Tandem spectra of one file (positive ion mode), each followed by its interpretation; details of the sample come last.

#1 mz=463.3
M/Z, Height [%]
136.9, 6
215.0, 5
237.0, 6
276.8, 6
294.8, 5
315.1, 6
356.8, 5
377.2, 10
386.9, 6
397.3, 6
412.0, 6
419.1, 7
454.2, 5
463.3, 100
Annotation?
Ion formula probably C25H44NaO6+. This ion alone may not settle the call. Eluted at 391 s.

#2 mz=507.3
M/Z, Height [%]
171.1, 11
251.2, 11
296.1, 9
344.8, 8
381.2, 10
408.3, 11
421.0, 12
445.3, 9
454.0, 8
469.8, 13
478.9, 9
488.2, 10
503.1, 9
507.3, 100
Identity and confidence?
Ion formula C27H48NaO7+; adduct and structure open. This ion alone may not settle the call. Eluted at 389 s.

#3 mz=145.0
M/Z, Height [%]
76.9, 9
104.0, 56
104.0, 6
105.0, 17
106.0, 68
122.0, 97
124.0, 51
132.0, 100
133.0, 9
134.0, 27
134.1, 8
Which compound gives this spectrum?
Likely inorganic or metal-containing ion. (p = 0.80). Eluted at 510 s.

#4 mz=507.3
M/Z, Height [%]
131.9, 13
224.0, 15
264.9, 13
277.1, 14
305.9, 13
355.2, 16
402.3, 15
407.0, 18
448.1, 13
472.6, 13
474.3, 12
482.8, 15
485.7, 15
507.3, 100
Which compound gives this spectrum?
Ion formula probably C27H48NaO7+. This ion alone may not settle the call. Eluted at 390 s.

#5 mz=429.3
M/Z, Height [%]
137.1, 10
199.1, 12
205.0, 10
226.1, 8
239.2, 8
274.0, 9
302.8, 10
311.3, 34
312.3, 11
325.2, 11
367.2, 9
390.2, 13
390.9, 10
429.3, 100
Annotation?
Ion formula C22H46NaO6+; adduct and structure open. This ion alone may not settle the call. Eluted at 402 s.

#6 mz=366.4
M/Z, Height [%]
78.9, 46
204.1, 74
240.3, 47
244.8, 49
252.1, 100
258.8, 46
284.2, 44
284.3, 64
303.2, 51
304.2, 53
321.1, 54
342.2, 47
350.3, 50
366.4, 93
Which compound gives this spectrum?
Ion formula probably C24H48NO+. A better scan would help confirm this. Eluted at 535 s.

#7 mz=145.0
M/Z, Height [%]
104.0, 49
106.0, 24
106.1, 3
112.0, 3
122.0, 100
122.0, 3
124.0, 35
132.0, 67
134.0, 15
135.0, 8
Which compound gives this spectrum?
Likely inorganic or metal-containing ion. (p = 0.80). Eluted at 504 s.

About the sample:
Species: Bacillus subtilis
Acquired on: maXis
Medium: LB
Dataset: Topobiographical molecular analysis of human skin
